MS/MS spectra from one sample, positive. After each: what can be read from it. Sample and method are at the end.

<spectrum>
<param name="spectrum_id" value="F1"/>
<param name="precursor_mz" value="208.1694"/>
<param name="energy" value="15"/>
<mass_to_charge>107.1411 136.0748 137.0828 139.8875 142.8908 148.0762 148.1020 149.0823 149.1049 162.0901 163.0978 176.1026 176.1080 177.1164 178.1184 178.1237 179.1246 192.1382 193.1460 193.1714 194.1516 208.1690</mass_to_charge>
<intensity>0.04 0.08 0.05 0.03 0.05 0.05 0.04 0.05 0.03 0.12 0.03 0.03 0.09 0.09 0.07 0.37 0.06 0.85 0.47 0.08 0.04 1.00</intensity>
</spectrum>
Ion C13H22NO+, likely [M+H]+ of C13H21NO; structure open. This scan alone may not settle the call. Estimated probability 0.71. RT 4.2 min.
Peaks: 136.0748 = C8H10NO+ (C5H12 lost); 192.1382 = C12H18NO+ (CH4 lost); 193.1460 = C12H19NO+•; 208.1690 = precursor

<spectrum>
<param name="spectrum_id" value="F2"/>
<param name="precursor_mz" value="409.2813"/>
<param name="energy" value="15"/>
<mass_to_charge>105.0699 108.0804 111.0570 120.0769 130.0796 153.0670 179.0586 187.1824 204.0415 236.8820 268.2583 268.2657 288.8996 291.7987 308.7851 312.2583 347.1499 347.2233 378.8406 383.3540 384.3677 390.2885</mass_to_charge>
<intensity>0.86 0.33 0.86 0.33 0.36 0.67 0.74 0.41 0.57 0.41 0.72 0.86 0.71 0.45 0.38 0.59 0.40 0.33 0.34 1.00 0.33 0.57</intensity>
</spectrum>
By mass alone: 108.0804 C7H10N+, 105.0699 C8H9+. No formula scored well. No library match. The spectrum may be mixed. RT 4.3 min.

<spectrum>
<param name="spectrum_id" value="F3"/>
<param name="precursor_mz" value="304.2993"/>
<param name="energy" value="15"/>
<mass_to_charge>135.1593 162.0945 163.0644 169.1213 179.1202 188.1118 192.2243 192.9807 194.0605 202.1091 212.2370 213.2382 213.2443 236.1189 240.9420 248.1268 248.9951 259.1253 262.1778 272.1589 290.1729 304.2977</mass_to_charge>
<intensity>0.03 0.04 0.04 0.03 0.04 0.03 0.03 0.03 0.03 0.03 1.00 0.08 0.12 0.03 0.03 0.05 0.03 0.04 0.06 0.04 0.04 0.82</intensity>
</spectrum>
[M]+ of C21H38N; a weak lead is Benzododecinium, CCCCCCCCCCCC[N+](C)(C)Cc1ccccc1 or something close to it. Estimated probability 0.56. RT 4.4 min.
Ranked candidates for C21H38N [M]+: Benzododecinium, CCCCCCCCCCCC[N+](C)(C)Cc1ccccc1 0.56; not listed 0.44
Peaks: 212.2370 = C14H30N+ (C7H8 lost); 304.2977 = precursor

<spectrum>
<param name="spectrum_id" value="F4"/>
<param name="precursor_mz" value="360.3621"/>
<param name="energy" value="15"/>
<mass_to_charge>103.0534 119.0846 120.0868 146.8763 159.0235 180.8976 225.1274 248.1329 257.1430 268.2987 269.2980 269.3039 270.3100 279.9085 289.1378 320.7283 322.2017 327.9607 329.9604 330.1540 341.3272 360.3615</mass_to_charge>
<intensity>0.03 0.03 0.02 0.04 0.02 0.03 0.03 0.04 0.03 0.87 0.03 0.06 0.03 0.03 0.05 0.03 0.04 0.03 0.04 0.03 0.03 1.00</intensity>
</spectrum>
Composition C25H46N+; not identified further. RT 4.5 min.

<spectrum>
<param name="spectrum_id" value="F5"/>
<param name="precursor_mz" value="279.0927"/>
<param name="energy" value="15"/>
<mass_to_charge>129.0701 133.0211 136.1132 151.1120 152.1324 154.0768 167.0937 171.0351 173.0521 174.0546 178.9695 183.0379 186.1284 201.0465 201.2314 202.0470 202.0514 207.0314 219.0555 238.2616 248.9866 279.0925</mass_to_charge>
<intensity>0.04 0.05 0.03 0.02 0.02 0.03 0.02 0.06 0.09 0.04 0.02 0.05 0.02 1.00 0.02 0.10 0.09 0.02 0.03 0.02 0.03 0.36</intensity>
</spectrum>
[M+H]+ of C18H15OP; best candidate, uncertain: Triphenylphosphine oxide, O=P(c1ccccc1)(c1ccccc1)c1ccccc1. This scan alone may not settle the call. Estimated probability 0.69. RT 4.5 min.
Ranked candidates for C18H15OP [M+H]+: Triphenylphosphine oxide, O=P(c1ccccc1)(c1ccccc1)c1ccccc1 0.69; not listed 0.31
Peaks: 201.0465 = C12H10OP+ (C6H6 lost); 279.0925 = precursor

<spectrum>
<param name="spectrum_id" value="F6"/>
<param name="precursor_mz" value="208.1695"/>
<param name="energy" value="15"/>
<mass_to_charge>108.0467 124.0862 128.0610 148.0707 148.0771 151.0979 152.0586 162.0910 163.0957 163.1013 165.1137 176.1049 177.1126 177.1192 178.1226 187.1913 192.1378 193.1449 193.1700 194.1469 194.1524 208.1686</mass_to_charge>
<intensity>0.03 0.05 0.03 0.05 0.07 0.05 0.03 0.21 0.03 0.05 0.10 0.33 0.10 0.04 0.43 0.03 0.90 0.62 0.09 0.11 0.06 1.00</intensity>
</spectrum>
Tentative composition C13H22NO+. This scan alone may not settle the call. RT 4.8 min.

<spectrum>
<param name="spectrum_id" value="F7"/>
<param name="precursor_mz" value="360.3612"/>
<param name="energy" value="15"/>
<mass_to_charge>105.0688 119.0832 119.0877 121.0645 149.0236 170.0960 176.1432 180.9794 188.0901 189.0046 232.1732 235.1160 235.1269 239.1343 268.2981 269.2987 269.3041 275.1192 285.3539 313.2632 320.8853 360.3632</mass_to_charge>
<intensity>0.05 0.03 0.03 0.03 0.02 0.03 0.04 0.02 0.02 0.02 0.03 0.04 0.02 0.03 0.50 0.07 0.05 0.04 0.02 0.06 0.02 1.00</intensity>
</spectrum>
Tentative composition C25H46N+. RT 4.8 min.

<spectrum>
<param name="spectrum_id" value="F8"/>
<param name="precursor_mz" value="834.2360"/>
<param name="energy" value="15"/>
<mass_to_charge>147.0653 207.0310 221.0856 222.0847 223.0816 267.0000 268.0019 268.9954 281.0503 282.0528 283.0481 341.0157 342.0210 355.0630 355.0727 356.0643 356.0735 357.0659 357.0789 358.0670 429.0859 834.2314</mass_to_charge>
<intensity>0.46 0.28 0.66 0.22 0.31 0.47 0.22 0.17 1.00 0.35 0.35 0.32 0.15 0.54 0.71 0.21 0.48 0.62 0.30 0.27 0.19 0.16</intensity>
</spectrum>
By mass alone: 147.0653 C6H11O4+. No formula scored well. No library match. RT 4.9 min.

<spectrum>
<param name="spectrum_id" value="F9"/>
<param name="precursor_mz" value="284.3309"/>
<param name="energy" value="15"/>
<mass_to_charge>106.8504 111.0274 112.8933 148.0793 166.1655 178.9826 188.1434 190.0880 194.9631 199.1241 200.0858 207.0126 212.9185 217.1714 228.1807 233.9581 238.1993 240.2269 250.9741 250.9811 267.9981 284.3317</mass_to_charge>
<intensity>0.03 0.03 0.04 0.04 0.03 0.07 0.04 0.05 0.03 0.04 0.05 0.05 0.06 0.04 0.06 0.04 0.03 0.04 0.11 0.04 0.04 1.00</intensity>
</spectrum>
Tentative composition C19H42N+. RT 5.0 min.

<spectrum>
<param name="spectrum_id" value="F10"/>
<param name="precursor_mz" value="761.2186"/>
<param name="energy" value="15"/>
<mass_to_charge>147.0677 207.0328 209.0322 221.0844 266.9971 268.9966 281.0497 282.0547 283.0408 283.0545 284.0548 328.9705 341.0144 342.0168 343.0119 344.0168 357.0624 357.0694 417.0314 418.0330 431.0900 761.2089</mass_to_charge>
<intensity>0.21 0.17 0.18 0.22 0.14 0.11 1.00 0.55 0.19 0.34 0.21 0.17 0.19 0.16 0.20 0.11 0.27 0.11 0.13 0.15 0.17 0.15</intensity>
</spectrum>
Likely siloxane background ion. Estimated probability 0.95. RT 5.0 min.

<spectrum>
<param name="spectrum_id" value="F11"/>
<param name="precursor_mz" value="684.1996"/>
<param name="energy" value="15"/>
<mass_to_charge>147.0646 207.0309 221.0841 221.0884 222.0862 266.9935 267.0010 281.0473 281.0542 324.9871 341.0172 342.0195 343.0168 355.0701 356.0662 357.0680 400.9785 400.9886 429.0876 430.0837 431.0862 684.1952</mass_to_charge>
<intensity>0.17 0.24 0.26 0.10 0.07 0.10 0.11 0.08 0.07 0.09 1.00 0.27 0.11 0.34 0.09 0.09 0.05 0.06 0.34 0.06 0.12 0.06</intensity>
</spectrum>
Likely siloxane background ion. Estimated probability 0.95. RT 5.0 min.

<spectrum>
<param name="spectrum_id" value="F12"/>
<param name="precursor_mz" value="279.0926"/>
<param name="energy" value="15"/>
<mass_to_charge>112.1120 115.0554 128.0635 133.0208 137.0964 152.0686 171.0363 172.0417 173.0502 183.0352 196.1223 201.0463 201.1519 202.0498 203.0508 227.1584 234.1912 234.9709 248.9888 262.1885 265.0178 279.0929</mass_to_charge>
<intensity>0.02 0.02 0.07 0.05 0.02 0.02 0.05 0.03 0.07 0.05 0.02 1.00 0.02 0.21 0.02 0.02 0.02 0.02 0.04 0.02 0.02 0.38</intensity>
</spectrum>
[M+H]+ of C18H15OP; best candidate, uncertain: Triphenylphosphine oxide, O=P(c1ccccc1)(c1ccccc1)c1ccccc1. Class: Benzene and substituted derivatives. This scan alone may not settle the call. Estimated probability 0.70. RT 5.1 min.
Ranked candidates for C18H15OP [M+H]+: Triphenylphosphine oxide, O=P(c1ccccc1)(c1ccccc1)c1ccccc1 0.70; not listed 0.30
Peaks: 201.0463 = C12H10OP+ (C6H6 lost); 279.0929 = precursor

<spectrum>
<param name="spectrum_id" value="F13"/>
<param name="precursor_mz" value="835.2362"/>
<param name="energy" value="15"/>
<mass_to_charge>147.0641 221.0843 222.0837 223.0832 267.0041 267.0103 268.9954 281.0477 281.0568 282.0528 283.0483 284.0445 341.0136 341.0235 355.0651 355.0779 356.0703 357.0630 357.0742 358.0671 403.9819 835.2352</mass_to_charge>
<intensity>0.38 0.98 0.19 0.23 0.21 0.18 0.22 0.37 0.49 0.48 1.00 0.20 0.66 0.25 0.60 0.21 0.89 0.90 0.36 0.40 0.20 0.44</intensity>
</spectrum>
Likely siloxane background ion. Estimated probability 0.95. RT 5.1 min.

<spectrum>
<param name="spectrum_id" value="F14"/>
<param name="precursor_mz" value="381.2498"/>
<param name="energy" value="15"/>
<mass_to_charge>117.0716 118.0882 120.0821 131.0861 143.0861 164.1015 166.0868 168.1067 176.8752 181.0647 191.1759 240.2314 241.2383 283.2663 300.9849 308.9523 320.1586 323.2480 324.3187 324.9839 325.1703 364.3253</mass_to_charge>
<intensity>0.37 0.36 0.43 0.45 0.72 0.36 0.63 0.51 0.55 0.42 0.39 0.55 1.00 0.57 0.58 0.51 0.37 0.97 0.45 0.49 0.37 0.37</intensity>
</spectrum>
Neutral losses: C2H8NO4P to 240.2314. By mass alone: 166.0868 C9H12NO2+, 143.0861 C11H11+, 131.0861 C10H11+. No formula scored well. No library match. RT 5.2 min.

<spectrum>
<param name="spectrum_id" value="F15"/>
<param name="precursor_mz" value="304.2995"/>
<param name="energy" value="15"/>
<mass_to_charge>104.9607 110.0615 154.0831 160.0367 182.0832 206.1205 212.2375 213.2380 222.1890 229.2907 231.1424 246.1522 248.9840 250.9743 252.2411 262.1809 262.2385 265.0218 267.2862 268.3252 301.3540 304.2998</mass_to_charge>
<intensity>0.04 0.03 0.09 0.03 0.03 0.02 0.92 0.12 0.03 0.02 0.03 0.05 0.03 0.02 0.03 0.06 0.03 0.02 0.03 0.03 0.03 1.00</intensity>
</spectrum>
[M]+ of C21H38N; a weak lead is Benzododecinium, CCCCCCCCCCCC[N+](C)(C)Cc1ccccc1 or something close to it. Estimated probability 0.56. RT 5.3 min.
Ranked candidates for C21H38N [M]+: Benzododecinium, CCCCCCCCCCCC[N+](C)(C)Cc1ccccc1 0.56; not listed 0.44
Peaks: 212.2375 = C14H30N+ (C7H8 lost); 304.2998 = precursor

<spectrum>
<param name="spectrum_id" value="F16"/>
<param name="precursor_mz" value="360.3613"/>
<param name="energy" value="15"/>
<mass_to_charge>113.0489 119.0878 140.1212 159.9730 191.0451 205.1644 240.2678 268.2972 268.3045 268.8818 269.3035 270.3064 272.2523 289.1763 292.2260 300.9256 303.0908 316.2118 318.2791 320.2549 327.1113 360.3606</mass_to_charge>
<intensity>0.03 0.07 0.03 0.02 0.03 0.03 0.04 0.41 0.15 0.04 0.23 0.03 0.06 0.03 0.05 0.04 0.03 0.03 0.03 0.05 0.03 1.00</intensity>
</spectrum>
Tentative composition C25H46N+. RT 5.3 min.

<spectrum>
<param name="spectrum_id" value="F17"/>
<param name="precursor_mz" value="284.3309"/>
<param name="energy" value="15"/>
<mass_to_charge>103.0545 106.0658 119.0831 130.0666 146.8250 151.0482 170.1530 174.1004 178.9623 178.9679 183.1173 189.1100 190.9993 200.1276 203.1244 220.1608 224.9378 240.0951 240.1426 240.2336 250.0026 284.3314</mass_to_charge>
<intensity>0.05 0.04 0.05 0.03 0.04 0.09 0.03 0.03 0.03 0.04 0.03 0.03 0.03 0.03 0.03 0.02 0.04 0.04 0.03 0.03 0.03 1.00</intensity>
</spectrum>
No formula scored well. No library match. RT 5.5 min.

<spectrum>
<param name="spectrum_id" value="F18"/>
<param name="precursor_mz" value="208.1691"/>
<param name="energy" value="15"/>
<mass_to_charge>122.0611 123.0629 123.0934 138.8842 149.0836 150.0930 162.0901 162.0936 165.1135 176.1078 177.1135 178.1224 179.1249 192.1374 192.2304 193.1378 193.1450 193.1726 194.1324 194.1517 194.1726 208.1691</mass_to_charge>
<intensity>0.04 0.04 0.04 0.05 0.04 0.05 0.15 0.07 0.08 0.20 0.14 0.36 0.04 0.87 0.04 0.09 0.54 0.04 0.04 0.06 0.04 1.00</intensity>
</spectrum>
Tentative composition C13H22NO+. This scan alone may not settle the call. Estimated probability 0.81. RT 5.6 min.
Peaks: 178.1224 = C11H16NO+ (C2H6 lost); 192.1374 = C12H18NO+ (CH4 lost); 208.1691 = precursor

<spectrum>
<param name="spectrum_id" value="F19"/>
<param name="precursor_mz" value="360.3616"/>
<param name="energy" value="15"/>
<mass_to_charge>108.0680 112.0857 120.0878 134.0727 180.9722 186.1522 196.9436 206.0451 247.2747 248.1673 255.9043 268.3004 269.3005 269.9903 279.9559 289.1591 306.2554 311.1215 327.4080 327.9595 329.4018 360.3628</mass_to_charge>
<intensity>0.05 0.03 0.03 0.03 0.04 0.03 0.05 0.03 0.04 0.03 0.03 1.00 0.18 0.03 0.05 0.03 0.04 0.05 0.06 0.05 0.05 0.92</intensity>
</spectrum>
[M]+ of C25H46N; a weak lead is Cetalkonium, CCCCCCCCCCCCCCCC[N+](C)(C)Cc1ccccc1 or something close to it. Estimated probability 0.62. RT 5.6 min.
Ranked candidates for C25H46N [M]+: Cetalkonium, CCCCCCCCCCCCCCCC[N+](C)(C)Cc1ccccc1 0.62; benzyl-diethyl-tetradecylazanium, CCCCCCCCCCCCCC[N+](CC)(CC)Cc1ccccc1 0.04; not listed 0.34
Peaks: 268.3004 = C18H38N+ (C7H8 lost); 360.3628 = precursor

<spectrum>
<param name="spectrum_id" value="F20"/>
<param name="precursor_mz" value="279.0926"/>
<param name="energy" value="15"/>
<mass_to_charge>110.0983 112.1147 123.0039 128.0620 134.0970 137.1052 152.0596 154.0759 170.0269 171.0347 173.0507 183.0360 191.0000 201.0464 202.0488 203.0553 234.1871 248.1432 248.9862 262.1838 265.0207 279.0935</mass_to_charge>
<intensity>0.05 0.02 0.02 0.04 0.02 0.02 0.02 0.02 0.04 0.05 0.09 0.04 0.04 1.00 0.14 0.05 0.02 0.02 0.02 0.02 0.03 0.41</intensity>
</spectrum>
[M+H]+ of C18H15OP; best candidate, uncertain: Triphenylphosphine oxide, O=P(c1ccccc1)(c1ccccc1)c1ccccc1. Class: Benzene and substituted derivatives. This scan alone may not settle the call. Estimated probability 0.70. RT 5.6 min.
Ranked candidates for C18H15OP [M+H]+: Triphenylphosphine oxide, O=P(c1ccccc1)(c1ccccc1)c1ccccc1 0.70; not listed 0.30
Peaks: 201.0464 = C12H10OP+ (C6H6 lost); 279.0935 = precursor

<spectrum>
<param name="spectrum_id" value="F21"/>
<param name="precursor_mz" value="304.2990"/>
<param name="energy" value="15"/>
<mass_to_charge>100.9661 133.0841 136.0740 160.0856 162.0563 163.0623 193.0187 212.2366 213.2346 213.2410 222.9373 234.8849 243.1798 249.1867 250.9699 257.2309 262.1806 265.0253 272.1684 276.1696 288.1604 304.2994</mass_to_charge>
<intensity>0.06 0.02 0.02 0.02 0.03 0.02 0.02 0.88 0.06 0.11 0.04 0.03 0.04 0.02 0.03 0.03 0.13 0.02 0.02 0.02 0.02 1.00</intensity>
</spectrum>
[M]+ of C21H38N; a weak lead is Benzododecinium, CCCCCCCCCCCC[N+](C)(C)Cc1ccccc1 or something close to it. Estimated probability 0.65. RT 5.8 min.
Ranked candidates for C21H38N [M]+: Benzododecinium, CCCCCCCCCCCC[N+](C)(C)Cc1ccccc1 0.32; not listed 0.68
Peaks: 212.2366 = C14H30N+ (C7H8 lost); 304.2994 = precursor

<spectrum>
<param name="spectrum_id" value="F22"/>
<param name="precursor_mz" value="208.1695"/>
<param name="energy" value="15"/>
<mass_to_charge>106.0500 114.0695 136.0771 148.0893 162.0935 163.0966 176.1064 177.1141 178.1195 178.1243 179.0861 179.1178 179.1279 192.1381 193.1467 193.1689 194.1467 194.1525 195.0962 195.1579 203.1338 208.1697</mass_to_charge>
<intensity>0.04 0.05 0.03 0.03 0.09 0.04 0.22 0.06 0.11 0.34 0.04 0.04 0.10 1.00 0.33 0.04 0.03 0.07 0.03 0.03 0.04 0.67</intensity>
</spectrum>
Tentative composition C13H22NO+. This scan alone may not settle the call. Estimated probability 0.81. RT 5.9 min.
Ranked candidates for C13H21NO [M+H]+: 3,6-ditert-butyl-1H-pyridin-2-one, CC(C)(C)c1ccc(C(C)(C)C)c(=O)[nH]1 0.14; not listed 0.86
Peaks: 192.1381 = C12H18NO+ (CH4 lost); 193.1467 = C12H19NO+•; 208.1697 = precursor

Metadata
Acquired on: Waters SYNAPT G2-S
